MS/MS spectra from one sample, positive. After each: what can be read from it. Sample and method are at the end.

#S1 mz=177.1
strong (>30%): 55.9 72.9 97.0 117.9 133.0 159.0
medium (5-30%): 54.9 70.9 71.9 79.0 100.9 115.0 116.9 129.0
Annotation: Likely inorganic or metal-containing ion. This scan alone may not settle the call. Observed at 1.4 min.

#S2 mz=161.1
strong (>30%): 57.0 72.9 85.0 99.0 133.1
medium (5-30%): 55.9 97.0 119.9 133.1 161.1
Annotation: Likely inorganic or metal-containing ion. This scan alone may not settle the call. Observed at 1.4 min.

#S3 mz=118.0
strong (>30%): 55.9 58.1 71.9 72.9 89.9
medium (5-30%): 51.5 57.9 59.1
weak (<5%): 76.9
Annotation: Likely inorganic or metal-containing ion. This scan alone may not settle the call. Observed at 1.4 min.

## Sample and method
Instrument: ABI Sciex 5600 TripleTOF
Run type: standard
This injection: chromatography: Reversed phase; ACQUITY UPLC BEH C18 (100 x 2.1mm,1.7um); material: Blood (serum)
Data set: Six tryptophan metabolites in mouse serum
